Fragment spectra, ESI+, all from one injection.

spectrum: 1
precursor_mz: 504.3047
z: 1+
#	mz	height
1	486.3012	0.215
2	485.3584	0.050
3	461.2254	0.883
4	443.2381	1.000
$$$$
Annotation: The ion is C23H48NNaO7P+. This scan alone may not settle the call. RT = 562 s

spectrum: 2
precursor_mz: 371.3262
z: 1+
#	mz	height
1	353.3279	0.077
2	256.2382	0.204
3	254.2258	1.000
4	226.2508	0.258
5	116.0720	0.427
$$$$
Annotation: The ion is C21H43N2O3+. This scan alone may not settle the call. RT = 570 s

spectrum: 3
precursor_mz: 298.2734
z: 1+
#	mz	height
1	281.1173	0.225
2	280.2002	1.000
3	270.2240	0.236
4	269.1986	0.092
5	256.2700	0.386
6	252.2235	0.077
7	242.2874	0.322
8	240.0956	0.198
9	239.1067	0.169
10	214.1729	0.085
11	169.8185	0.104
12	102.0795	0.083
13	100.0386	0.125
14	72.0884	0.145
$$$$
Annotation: Ion formula probably C18H36NO2+. Much of the strong signal is not assigned to this ion. RT = 576 s

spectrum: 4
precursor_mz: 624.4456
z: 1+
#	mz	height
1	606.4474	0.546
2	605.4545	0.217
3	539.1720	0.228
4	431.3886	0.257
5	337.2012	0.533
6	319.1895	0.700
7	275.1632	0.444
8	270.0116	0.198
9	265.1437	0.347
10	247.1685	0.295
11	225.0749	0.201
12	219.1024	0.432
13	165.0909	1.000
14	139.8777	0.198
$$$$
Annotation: Ion formula probably C35H62NO8+. (p = 0.76). RT = 578 s.
Fragment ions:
165.0909 = C10H13O2+
219.1024 = C13H15O3+
225.0749 = C11H13O5+
247.1685 = C16H23O2+
265.1437 = C15H21O4+
275.1632 = C17H23O3+
319.1895 = C19H27O4+
337.2012 = C19H29O5+
431.3886 = C29H51O2+

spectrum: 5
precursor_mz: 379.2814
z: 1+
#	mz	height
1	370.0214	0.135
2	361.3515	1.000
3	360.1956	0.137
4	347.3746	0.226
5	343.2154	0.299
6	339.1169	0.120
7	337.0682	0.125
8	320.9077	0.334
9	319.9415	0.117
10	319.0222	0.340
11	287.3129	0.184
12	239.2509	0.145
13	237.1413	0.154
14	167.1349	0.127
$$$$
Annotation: Ion formula probably C21H40NaO4+. This ion alone may not settle the call. RT = 589 s

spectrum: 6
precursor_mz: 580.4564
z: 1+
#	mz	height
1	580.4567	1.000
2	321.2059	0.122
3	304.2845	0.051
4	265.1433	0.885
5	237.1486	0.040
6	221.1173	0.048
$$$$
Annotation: Ion formula probably C34H62NO6+. This scan alone may not settle the call. (p = 0.66). RT = 590 s.
Fragment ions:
221.1173 = C13H17O3+
237.1486 = C14H21O3+
265.1433 = C15H21O4+
304.2845 = C17H38NO3+
321.2059 = C19H29O4+
580.4567 = C34H62NO6+ precursor

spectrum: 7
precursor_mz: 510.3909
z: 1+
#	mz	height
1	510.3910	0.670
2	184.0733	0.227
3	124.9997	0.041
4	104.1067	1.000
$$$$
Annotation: Likely the lipid LPC O-18:0 (C26H56NO6P, [M+H]+). (p = 0.76). RT = 594 s.
Fragment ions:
104.1067 = C5H14NO+
124.9997 = C2H6O4P+
184.0733 = C5H15NO4P+
510.3910 = C26H57NO6P+ precursor

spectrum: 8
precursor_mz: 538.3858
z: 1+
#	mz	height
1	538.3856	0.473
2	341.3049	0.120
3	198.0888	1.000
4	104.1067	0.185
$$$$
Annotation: Likely formula C27H56NO7P ([M+H]+, ion C27H57NO7P+). (p = 0.87). RT = 629 s.
Candidates, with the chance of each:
CCCCCCCCCCCCCCCCOCC(COP(=O)([O-])OCCC[N+](C)(C)C)OC(C)=O as [M+H]+: 0.07
CCCCCCCCCCCCCCCCOCC(COP(=O)(OC)OCC[N+](C)(C)C)OC(C)=O as [M]+: 0.04
CCCCCCCCCCCCCCCCCC(=O)OCC(O)COP(=O)([O-])OCCC[N+](C)(C)C as [M+H]+: 0.04
something else: 0.85
Fragment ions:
104.1067 = C5H14NO+
198.0888 = C6H17NO4P+
341.3049 = C21H41O3+
538.3856 = C27H57NO7P+ precursor

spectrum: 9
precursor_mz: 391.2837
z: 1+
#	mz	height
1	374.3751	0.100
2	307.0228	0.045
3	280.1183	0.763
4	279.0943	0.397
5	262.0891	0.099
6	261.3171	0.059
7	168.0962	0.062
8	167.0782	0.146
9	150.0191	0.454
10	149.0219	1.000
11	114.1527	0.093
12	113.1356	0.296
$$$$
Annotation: Ion formula probably C24H39O4+. Much of the strong signal is not assigned to this ion. RT = 634 s

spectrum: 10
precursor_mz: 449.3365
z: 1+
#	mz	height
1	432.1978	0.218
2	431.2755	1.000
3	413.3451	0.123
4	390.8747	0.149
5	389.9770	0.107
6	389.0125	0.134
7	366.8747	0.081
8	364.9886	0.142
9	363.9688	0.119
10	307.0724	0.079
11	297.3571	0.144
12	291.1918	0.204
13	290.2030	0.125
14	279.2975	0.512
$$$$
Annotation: The ion is C26H45N2O4+. This scan alone may not settle the call. Much of the strong signal is not assigned to this ion. RT = 635 s

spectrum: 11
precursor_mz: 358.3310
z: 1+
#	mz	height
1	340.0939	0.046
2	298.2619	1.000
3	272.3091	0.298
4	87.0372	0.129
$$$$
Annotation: Ion formula probably C21H44NO3+. This scan alone may not settle the call. RT = 639 s

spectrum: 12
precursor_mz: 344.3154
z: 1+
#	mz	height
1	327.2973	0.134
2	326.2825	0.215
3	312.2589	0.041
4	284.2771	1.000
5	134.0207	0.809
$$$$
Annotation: Ion formula probably C20H42NO3+. This scan alone may not settle the call. RT = 656 s

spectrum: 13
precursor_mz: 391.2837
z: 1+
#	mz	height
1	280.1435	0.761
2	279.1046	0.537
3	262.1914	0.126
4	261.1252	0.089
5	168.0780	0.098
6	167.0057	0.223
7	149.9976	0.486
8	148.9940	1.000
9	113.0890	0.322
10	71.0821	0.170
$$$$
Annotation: The ion is C24H39O4+. This scan alone may not settle the call. Much of the strong signal is not assigned to this ion. RT = 663 s

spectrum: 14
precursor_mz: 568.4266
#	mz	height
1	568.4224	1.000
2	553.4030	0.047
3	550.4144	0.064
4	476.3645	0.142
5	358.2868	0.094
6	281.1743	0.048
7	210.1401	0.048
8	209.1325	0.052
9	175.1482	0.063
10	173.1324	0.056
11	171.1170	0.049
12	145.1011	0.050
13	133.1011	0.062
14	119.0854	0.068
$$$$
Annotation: Tentative formulas, best first: C36H59NO2P+ (score 0.28, explains 91%). Small ions: 173.1324 C13H17+, 171.1170 C13H15+, 145.1011 C11H13+, 133.1011 C10H13+, 119.0854 C9H11+. RT = 667 s

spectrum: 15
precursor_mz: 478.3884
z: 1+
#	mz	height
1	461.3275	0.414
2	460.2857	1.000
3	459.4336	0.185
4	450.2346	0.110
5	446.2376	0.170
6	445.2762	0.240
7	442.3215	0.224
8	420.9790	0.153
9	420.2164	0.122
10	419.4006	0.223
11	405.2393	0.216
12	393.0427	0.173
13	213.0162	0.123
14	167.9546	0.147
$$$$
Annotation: Ion formula probably C29H52NO4+. This scan alone may not settle the call. Much of the strong signal is not assigned to this ion. RT = 676 s

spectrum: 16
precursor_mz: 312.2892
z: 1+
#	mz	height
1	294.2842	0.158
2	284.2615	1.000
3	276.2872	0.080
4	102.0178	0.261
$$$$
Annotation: Ion formula probably C19H38NO2+. Much of the strong signal is not assigned to this ion. RT = 680 s

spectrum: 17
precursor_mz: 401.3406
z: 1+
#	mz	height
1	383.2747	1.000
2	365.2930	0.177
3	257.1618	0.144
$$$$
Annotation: The ion is C27H45O2+. This scan alone may not settle the call. Much of the strong signal is not assigned to this ion. RT = 683 s

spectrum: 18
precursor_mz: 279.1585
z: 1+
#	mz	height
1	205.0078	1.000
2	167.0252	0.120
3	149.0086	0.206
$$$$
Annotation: The ion is C16H23O4+. This scan alone may not settle the call. Much of the strong signal is not assigned to this ion. RT = 684 s

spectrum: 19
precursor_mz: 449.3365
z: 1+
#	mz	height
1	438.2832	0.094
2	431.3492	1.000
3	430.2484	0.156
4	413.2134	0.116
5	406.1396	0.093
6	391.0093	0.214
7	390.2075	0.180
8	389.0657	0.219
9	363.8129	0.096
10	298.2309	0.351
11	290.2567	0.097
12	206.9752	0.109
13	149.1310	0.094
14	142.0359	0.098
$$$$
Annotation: Ion formula probably C26H45N2O4+. This scan alone may not settle the call. Much of the strong signal is not assigned to this ion. RT = 685 s

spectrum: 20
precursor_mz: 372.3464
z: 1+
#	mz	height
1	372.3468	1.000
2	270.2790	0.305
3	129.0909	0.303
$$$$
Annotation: The ion is C22H46NO3+. This scan alone may not settle the call. (p = 0.92). RT = 687 s.
Fragment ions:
129.0909 = C7H13O2+
270.2790 = C17H36NO+
372.3468 = C22H46NO3+ precursor

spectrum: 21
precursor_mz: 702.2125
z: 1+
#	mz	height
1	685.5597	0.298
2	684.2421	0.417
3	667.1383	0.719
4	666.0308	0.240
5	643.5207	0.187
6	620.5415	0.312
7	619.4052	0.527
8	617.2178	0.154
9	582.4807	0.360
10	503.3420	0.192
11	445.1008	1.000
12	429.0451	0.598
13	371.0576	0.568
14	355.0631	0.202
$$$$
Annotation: Reads as siloxane background ion. This scan alone may not settle the call. (p = 0.93). RT = 716 s

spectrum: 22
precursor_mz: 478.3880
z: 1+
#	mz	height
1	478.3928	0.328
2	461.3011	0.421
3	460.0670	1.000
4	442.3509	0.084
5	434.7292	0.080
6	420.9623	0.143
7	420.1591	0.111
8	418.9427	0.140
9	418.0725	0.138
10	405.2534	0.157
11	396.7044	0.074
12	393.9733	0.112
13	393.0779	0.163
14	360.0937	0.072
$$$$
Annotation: Ion formula probably C29H52NO4+. This scan alone may not settle the call. Much of the strong signal is not assigned to this ion. RT = 721 s

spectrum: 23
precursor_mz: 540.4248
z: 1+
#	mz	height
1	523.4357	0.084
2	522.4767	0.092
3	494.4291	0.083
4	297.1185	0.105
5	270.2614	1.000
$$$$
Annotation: Ion formula probably C31H58NO6+. This scan alone may not settle the call. Much of the strong signal is not assigned to this ion. RT = 739 s

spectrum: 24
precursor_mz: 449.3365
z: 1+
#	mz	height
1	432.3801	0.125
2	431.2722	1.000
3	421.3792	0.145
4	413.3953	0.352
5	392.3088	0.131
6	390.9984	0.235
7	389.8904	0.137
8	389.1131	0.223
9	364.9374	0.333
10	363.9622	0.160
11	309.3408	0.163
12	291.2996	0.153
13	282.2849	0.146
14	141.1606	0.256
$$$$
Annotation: Ion formula probably C26H45N2O4+. This scan alone may not settle the call. Much of the strong signal is not assigned to this ion. RT = 743 s

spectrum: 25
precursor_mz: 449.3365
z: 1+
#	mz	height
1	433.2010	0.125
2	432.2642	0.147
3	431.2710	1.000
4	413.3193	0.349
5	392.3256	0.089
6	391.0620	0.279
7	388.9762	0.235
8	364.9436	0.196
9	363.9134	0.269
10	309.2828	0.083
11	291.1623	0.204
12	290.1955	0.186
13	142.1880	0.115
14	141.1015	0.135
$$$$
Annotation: Ion formula probably C26H45N2O4+. This scan alone may not settle the call. Much of the strong signal is not assigned to this ion. RT = 774 s

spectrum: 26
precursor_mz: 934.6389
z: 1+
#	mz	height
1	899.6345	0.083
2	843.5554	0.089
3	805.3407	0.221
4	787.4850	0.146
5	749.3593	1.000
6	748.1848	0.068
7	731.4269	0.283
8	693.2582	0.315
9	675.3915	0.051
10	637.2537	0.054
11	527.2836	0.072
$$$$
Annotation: Ion formula probably C56H88NO10+. This scan alone may not settle the call. Much of the strong signal is not assigned to this ion. RT = 782 s

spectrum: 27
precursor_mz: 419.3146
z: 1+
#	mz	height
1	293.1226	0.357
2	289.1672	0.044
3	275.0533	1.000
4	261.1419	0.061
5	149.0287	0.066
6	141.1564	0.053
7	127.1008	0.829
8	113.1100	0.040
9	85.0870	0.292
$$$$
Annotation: Ion formula probably C26H43O4+. This scan alone may not settle the call. Much of the strong signal is not assigned to this ion. RT = 786 s

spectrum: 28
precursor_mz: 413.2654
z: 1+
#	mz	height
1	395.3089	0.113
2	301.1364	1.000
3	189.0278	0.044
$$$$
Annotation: Likely formula C24H38O4 ([M+Na]+, ion C24H38NaO4+). RT = 795 s

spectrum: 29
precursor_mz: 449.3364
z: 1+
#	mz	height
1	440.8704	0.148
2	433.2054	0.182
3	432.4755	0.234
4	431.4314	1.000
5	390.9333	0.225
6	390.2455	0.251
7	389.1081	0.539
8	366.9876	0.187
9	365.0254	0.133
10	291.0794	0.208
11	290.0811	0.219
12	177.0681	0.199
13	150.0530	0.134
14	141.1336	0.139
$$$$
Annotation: Ion formula probably C26H45N2O4+. This scan alone may not settle the call. Much of the strong signal is not assigned to this ion. RT = 806 s

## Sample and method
Species: Homo sapiens
Study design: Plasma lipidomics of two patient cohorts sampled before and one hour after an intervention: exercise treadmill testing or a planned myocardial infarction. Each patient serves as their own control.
Sample metadata: method: LC-MS positive mode, Orbitrap Velos, CSH column; extract: modified Folch chloroform/methanol; material: plasma
Project: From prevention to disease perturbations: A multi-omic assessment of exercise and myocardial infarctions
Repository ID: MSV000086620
